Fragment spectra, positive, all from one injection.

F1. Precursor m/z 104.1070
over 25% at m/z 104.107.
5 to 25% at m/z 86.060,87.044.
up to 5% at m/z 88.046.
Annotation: Ion formula probably C5H14NO+. RT 18 s.

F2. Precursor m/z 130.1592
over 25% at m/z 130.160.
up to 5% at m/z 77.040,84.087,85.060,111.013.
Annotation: The ion is C8H20N+. RT 91 s.

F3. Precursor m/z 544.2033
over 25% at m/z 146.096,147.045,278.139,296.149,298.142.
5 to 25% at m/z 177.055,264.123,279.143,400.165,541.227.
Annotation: Ion formula probably C24H34NO13+. (p = 0.80). RT 179 s.

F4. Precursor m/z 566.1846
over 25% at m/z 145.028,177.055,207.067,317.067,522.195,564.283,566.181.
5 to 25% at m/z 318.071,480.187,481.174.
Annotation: Neutral losses: CO2 to 522.195. No confident formula. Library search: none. RT 179 s.

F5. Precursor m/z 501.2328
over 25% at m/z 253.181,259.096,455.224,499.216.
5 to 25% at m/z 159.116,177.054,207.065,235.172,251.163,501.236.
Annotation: Ion formula probably C24H37O11+. A better scan would help confirm this. RT 189 s.

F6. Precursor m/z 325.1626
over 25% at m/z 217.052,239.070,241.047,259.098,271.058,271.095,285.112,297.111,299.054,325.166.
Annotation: No confident formula. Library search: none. RT 227 s.

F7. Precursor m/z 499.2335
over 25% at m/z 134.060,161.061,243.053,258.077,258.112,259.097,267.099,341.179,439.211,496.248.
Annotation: Neutral losses: C2H4O2 to 439.211. No confident formula. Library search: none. RT 378 s.

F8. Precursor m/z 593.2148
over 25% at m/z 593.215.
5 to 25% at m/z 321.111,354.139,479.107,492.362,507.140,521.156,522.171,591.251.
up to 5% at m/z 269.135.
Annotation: No confident formula. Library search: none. RT 503 s.

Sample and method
Organism: Citrus sinensis
Instrument: maXis 4G
Preparation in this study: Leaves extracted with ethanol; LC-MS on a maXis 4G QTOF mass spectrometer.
Material: leaf
Method: maXis 4G LC-MS
Extract: ethanol
Data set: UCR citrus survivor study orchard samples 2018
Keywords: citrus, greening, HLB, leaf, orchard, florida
